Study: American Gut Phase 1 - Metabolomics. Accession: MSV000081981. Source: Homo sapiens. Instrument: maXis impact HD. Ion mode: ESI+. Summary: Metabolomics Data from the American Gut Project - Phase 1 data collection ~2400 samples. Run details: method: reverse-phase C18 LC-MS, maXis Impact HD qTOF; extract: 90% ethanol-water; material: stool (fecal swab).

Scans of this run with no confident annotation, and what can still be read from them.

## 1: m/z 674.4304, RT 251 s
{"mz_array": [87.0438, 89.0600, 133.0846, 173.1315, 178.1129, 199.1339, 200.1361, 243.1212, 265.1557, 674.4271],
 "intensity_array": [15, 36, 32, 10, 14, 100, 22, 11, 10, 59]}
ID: Tentative composition C31H64NO14+. This scan alone may not settle the call.

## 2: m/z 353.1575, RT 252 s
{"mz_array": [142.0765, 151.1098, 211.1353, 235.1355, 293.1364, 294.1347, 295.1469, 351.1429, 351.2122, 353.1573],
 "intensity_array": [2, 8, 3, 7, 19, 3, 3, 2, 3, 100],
 "ann": ["C11H10+•", "C8H16NaO+", "", "", "C14H22NaO5+", "", "", "", "", "precursor"]}
ID: Tentative composition C16H26NaO7+.

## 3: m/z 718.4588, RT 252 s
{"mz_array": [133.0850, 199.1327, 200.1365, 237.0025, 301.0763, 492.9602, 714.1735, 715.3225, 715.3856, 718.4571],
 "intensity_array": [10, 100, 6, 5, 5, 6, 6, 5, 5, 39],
 "ann": ["", "C11H19O3+", "", "", "C9H17O11+", "", "", "", "", "precursor"]}
ID: Tentative composition C33H68NO15+. This scan alone may not settle the call.

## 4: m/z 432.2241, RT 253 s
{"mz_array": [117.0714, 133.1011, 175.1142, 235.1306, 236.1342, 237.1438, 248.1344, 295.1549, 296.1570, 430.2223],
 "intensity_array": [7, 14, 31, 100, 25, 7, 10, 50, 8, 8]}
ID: Composition C20H34NO9+; not identified further. This scan alone may not settle the call.

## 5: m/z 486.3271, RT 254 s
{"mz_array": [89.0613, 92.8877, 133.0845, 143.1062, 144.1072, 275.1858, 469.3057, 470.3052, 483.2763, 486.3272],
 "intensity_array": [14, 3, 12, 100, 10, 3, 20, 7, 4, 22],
 "ann": ["", "", "", "C8H15O2+", "", "", "", "", "", "precursor"]}
ID: Tentative composition C22H48NO10+. This ion alone may not settle the call.

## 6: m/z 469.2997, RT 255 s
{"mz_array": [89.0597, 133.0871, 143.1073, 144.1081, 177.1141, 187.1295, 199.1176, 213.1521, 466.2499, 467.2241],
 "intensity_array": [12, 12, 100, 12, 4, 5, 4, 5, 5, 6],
 "ann": ["C4H9O2+", "", "C8H15O2+", "", "", "", "", "", "", ""]}
ID: Composition C22H45O10+; not identified further. This scan alone may not settle the call.

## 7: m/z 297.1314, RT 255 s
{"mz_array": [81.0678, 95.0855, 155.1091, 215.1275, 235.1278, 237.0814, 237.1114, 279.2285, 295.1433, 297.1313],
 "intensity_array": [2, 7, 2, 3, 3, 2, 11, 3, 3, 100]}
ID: Composition C13H22NaO6+; not identified further. This scan alone may not settle the call.

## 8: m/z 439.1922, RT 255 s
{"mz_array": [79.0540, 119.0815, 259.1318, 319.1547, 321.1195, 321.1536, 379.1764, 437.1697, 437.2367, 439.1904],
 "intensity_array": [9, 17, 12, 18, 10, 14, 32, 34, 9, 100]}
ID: Tentative composition C20H32NaO9+. This scan alone may not settle the call.

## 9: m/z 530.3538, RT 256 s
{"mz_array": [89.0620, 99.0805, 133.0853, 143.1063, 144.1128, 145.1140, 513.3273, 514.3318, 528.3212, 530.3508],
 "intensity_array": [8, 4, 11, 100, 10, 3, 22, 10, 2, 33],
 "ann": ["", "C6H11O+ from *C(=O)CCCCC", "", "C8H15O2+ from *CCOC(=O)CCCCC", "", "", "C24H49O11+", "", "", "precursor"]}
ID: Likely CCCCCC(=O)OCCOCCOCCOCCOCCOCCOCCOCCOCCO (C24H48O11, [M+NH4]+). Class: Fatty Acyls.
Possible structures for C24H48O11 [M+NH4]+ (probability): CCCCCC(=O)OCCOCCOCCOCCOCCOCCOCCOCCOCCO (0.70); not listed (0.30)

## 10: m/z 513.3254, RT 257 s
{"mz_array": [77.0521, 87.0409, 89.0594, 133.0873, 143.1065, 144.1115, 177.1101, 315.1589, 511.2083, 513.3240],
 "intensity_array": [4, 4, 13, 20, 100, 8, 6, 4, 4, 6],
 "ann": ["", "", "C4H9O2+", "", "C8H15O2+", "", "", "", "", "precursor"]}
ID: Tentative composition C24H49O11+. This scan alone may not settle the call.

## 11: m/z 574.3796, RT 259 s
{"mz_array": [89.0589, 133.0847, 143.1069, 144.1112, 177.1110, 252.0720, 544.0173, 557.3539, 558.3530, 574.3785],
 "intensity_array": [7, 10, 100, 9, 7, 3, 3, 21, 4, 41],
 "ann": ["C4H9O2+", "", "C8H15O2+", "", "", "", "", "C26H53O12+", "", "precursor"]}
ID: Tentatively CCCCCC(=O)OCCOCCOCCOCCOCCOCCOCCOCCOCCOCCO (C26H52O12, [M+NH4]+). Class: Fatty Acyls.
Possible structures for C26H52O12 [M+NH4]+ (probability): CCCCCC(=O)OCCOCCOCCOCCOCCOCCOCCOCCOCCOCCO (0.68); CCC(C)(C)C(=O)OCCOCCOCCOCCOCCOCCOCCOCCOCCOCCO (0.04); not listed (0.28)

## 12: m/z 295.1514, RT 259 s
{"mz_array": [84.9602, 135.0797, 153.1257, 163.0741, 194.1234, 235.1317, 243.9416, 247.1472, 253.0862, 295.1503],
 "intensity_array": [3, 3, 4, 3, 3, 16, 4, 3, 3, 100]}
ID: Tentative composition C14H24NaO5+. This scan alone may not settle the call.

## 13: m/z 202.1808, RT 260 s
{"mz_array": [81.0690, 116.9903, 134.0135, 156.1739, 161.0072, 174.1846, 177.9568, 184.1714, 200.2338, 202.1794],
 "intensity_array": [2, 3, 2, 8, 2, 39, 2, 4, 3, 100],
 "ann": ["C6H9+", "", "", "C10H22N+", "", "C10H24NO+", "", "", "", "precursor"]}
ID: C11H24NO2+; most likely C11H23NO2 as [M+H]+. No structure assigned. This scan alone may not settle the call.

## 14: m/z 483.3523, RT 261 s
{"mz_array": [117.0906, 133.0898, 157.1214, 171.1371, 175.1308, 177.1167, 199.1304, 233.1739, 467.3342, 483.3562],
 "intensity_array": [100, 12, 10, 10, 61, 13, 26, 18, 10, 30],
 "ann": ["C6H13O2+", "", "C9H17O2+", "C10H19O2+", "", "", "", "C12H25O4+", "", "precursor"]}
ID: Likely PPG (8), CC(O)COC(C)COC(C)COC(C)COC(C)COC(C)COC(C)COC(C)CO (C24H50O9, [M+H]+). Class: Organooxygen compounds.
Possible structures for C24H50O9 [M+H]+ (probability): PPG (8), CC(O)COC(C)COC(C)COC(C)COC(C)COC(C)COC(C)COC(C)CO (0.83); CC(O)COC(C)COC(C)COC(C)COCC(C)OCC(C)OCC(C)OCC(C)O (0.04); not listed (0.13)

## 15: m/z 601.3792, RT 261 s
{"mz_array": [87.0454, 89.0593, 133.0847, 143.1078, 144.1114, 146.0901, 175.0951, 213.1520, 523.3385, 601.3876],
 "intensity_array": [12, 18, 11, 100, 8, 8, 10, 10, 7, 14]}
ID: Tentative composition C28H57O13+. This scan alone may not settle the call.

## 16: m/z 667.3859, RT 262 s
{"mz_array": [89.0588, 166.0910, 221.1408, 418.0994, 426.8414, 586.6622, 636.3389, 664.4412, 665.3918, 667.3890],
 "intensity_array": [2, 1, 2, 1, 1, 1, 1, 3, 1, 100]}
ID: Composition C30H60NaO14+; not identified further. This ion alone may not settle the call.

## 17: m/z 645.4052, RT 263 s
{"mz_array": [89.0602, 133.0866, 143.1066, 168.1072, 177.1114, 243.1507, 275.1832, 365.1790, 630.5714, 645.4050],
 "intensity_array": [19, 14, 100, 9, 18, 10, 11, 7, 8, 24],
 "ann": ["C4H9O2+", "", "C8H15O2+", "", "", "", "C14H27O5+", "", "", "precursor"]}
ID: Tentative composition C30H61O14+.
Possible structures for C30H60O14 [M+H]+ (probability): CCCCCC(=O)OCCOCCOCCOCCOCCOCCOCCOCCOCCOCCOCCOCCO (0.14); not listed (0.86)

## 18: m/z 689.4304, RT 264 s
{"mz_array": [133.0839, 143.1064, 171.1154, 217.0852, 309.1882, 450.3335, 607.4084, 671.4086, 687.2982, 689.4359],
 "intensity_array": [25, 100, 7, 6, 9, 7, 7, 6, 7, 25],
 "ann": ["", "C8H15O2+", "C13H15+", "C13H13O3+", "", "", "", "", "", "precursor"]}
ID: Tentative composition C32H65O15+. This ion alone may not settle the call.

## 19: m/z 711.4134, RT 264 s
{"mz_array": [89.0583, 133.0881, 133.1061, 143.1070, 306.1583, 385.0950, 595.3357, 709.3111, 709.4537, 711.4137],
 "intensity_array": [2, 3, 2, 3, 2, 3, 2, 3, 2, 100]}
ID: Tentative composition C32H64NaO15+. This ion alone may not settle the call.

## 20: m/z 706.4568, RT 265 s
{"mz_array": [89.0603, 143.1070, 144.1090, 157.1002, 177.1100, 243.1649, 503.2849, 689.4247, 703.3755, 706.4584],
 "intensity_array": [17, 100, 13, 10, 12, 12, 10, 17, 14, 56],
 "ann": ["C4H9O2+", "C8H15O2+", "", "C12H13+", "", "", "", "", "", "precursor"]}
ID: Tentative composition C32H68NO15+. This scan alone may not settle the call.

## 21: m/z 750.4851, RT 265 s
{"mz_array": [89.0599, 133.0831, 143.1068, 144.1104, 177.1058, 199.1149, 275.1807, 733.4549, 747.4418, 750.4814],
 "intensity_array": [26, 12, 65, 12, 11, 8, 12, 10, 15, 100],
 "ann": ["C4H9O2+", "", "C8H15O2+", "", "", "", "", "C34H69O16+", "", "precursor"]}
ID: C34H72NO16+; most likely C34H68O16 as [M+NH4]+. No structure assigned. This scan alone may not settle the call.
Possible structures for C34H68O16 [M+NH4]+ (probability): CCCCCC(=O)OCCOCCOCCOCCOCCOCCOCCOCCOCCOCCOCCOCCOCCOCCO (in silico) (0.16); not listed (0.84)

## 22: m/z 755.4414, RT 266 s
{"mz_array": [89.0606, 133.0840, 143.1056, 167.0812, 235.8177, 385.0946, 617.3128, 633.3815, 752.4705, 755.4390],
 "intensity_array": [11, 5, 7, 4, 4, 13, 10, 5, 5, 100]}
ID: Tentative composition C34H68NaO16+. This ion alone may not settle the call.

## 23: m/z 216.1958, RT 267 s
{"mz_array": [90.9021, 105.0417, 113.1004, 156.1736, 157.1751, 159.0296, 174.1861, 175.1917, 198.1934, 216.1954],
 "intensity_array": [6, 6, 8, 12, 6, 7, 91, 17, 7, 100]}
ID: Composition C12H26NO2+; not identified further. This scan alone may not settle the call.

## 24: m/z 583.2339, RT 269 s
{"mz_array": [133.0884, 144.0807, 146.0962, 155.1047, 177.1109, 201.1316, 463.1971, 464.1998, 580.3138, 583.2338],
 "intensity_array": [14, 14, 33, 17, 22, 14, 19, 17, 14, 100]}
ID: Tentative composition C26H40NaO13+. This scan alone may not settle the call.

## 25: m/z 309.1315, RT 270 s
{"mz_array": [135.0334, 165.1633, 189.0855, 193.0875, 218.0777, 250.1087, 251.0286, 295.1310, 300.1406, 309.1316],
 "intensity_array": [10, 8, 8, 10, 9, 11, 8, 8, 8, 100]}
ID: Tentative composition C14H22NaO6+. This scan alone may not settle the call.

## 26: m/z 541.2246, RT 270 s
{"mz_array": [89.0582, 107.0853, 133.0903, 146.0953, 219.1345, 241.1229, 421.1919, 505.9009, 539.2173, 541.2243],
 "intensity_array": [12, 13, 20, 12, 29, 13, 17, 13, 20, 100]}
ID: Low-mass fragments fit 146.0953 C10H12N+, 107.0853 C8H11+.

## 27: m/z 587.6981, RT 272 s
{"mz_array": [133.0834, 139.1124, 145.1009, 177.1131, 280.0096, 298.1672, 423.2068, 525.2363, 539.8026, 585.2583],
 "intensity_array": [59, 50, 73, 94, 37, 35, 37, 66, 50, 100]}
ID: Low-mass fragments fit 145.1009 C11H13+, 139.1124 C9H15O+.

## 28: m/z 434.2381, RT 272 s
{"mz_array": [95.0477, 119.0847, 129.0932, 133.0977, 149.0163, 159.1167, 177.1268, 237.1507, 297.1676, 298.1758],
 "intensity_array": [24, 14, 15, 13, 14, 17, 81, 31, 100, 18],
 "ann": ["", "C9H11+", "", "", "", "C12H15+", "C12H17O+", "C17H19N+•", "C16H25O5+", "C16H26O5+•"]}
ID: Tentative composition C20H36NO9+.

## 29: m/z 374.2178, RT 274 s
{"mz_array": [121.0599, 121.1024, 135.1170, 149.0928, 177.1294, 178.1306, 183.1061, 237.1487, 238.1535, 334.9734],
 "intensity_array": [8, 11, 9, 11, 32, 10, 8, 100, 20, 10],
 "ann": ["", "", "C10H15+", "", "", "", "", "C14H21O3+", "", ""]}
ID: Tentative composition C18H32NO7+.

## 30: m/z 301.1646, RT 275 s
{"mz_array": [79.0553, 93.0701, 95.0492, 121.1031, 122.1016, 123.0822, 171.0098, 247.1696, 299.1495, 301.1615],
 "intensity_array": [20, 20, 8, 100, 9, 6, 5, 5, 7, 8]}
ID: Composition C15H25O6+; not identified further. Some main peaks are unassigned, so the spectrum may be mixed.

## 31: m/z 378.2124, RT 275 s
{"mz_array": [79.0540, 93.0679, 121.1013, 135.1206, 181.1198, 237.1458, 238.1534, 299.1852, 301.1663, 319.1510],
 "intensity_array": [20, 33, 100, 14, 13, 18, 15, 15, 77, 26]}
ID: Composition C17H32NO8+; not identified further. This scan alone may not settle the call.

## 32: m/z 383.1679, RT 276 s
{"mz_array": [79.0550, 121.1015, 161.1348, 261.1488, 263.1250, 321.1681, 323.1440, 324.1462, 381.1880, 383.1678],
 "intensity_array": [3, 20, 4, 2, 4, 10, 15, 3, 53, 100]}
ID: C17H28NaO8+; most likely C17H28O8 as [M+Na]+. No structure assigned.

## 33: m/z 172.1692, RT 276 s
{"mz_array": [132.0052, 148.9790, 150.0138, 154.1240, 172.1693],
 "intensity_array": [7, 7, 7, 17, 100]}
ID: Composition C10H22NO+; not identified further.

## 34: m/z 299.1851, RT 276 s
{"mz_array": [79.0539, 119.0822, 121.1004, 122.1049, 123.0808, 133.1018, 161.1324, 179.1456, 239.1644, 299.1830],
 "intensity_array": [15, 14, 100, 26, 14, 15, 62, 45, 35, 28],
 "ann": ["C6H7+", "", "C9H13+", "", "C8H11O+", "", "C12H17+", "", "C14H23O3+", "precursor"]}
ID: C16H27O5+; most likely C16H26O5 as [M+H]+. No structure assigned.
Possible structures for C16H26O5 [M+H]+ (probability): COC1OC(OC(C)=O)C23OCCC2C(C)CCC3C1C (0.21); CC(=O)OCCCC(=O)C1(C)CC(OC(C)=O)CC1(C)C (0.12); CC(=O)OCCCC12OC1(C)CC(OC(C)=O)CC2(C)C (0.10); not listed (0.57)
